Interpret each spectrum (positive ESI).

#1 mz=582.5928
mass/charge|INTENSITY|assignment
281.2937|13|
282.2788|100|C18H36NO+
283.2814|24|
299.3049|38|
300.3104|5|
537.5361|4|
538.5402|3|
580.6301|5|
Identity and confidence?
Tentatively N-[2-(hexadecanoylamino)ethyl]octadecanamide, CCCCCCCCCCCCCCCCCC(=O)NCCNC(=O)CCCCCCCCCCCCCCC or a related isomer (C36H72N2O2, [M+NH4]+). A better scan would help confirm this. (p = 0.67). Retention 10.4 min.
Chance of each structure for C36H72N2O2 [M+NH4]+: N-[2-(hexadecanoylamino)ethyl]octadecanamide, CCCCCCCCCCCCCCCCCC(=O)NCCNC(=O)CCCCCCCCCCCCCCC 0.67 | something else 0.33

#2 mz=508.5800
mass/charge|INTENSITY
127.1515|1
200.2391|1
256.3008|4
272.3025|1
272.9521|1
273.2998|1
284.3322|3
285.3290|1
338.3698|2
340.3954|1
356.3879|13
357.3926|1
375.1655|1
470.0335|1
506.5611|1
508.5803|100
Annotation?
Best ion formula, uncertain: C35H74N+. A better scan would help confirm this. Retention 10.8 min.

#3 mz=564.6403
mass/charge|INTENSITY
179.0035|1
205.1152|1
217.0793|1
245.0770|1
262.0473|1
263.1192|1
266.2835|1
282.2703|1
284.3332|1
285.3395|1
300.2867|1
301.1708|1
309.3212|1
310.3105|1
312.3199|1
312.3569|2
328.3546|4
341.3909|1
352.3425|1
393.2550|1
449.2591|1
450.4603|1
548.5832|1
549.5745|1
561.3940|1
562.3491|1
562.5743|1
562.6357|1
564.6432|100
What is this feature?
The ion is C39H82N+. A better scan would help confirm this. Retention 10.9 min.

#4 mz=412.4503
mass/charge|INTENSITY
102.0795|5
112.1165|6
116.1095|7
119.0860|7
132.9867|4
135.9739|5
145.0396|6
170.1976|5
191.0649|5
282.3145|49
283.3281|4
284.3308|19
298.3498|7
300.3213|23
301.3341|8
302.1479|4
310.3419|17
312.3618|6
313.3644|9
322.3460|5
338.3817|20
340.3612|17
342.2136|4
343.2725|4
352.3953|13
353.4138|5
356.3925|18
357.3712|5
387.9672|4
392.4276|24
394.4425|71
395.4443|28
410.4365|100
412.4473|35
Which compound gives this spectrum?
Best ion formula, uncertain: C27H58NO+. Retention 10.7 min.

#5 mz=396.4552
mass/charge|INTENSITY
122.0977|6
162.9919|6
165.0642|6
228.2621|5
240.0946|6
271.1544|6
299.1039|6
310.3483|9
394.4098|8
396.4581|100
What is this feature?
Best ion formula, uncertain: C27H58N+. Retention 10.5 min.

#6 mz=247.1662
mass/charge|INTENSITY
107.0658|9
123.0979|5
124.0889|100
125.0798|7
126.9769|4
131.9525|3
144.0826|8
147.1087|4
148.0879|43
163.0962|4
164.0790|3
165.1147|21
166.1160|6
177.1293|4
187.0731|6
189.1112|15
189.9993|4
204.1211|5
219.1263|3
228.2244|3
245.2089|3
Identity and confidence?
Best ion formula, uncertain: C12H19N6+. This ion alone may not settle the call. Some main peaks are unassigned, so the spectrum may be mixed. Retention 12.2 min.

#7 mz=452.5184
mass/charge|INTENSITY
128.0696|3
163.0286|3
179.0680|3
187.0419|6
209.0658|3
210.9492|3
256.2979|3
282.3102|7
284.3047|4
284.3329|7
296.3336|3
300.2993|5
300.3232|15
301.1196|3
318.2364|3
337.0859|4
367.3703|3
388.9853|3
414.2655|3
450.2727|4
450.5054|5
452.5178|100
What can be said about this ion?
Best ion formula, uncertain: C31H66N+. A better scan would help confirm this. Retention 11.2 min.

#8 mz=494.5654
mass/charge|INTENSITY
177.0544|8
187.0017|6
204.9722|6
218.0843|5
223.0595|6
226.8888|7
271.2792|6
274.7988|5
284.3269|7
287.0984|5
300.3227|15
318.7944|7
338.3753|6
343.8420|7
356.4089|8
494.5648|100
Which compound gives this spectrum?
Best ion formula, uncertain: C34H72N+. A better scan would help confirm this. Retention 10.7 min.

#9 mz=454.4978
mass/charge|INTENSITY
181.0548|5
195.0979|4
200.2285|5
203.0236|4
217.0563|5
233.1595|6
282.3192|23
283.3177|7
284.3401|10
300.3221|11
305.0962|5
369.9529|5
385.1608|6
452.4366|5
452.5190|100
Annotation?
Best ion formula, uncertain: C30H64NO+. A better scan would help confirm this. Some main peaks are unassigned, so the spectrum may be mixed. Retention 11.1 min.

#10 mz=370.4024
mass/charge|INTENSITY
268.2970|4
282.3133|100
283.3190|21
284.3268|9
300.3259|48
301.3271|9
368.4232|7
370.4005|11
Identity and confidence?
Best ion formula, uncertain: C24H52NO+. A better scan would help confirm this. Retention 11.5 min.

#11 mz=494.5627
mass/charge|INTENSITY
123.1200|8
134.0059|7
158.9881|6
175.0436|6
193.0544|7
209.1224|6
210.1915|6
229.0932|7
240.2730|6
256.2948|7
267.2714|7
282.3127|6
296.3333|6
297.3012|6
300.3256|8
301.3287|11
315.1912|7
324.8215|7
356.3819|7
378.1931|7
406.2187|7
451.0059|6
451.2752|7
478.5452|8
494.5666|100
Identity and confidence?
Best ion formula, uncertain: C34H72N+. A better scan would help confirm this. Retention 11.7 min.

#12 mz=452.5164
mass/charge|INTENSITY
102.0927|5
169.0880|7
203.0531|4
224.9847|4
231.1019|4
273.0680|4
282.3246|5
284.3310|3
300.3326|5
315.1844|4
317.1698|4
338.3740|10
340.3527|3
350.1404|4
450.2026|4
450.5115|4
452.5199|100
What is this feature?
Best ion formula, uncertain: C31H66N+. A better scan would help confirm this. Retention 11.8 min.

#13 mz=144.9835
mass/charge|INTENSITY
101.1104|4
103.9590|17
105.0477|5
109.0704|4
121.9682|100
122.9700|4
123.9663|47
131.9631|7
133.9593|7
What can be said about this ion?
Best ion formula, uncertain: C5H2N2NaS+. This spectrum alone may not be enough to confirm it. Some main peaks are unassigned, so the spectrum may be mixed. Retention 12.2 min.

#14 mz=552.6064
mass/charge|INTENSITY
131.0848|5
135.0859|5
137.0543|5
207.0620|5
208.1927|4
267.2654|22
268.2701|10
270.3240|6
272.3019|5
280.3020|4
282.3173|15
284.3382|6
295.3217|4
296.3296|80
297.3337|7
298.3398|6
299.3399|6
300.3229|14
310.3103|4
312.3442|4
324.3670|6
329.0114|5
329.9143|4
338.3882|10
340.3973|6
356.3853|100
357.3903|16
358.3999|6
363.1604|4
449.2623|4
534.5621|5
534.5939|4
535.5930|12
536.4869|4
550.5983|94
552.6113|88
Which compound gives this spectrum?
Best ion formula, uncertain: C37H78NO+. A better scan would help confirm this. Retention 10.5 min.

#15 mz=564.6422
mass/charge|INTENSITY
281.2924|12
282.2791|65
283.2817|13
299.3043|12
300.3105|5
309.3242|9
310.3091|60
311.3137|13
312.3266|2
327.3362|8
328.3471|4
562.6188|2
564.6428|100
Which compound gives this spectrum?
Best ion formula, uncertain: C39H82N+. A better scan would help confirm this. Some main peaks are unassigned, so the spectrum may be mixed. Retention 11.4 min.

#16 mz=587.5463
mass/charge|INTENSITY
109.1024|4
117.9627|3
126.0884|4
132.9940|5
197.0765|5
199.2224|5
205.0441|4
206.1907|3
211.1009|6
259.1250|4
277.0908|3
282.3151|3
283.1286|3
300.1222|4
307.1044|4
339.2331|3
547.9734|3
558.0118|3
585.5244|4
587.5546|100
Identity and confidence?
Best ion formula, uncertain: C36H72N2NaO2+. This ion alone may not settle the call. Retention 11.3 min.

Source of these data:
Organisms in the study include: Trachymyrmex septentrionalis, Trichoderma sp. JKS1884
MS platform: maXis
Study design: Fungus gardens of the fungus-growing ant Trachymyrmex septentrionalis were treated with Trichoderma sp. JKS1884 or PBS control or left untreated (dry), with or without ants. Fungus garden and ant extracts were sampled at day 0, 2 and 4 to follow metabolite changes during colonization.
Extract: dichloromethane:methanol 2:1
Time: day 0
Material: ants
Treatment: Trichoderma sp. JKS1884
Project: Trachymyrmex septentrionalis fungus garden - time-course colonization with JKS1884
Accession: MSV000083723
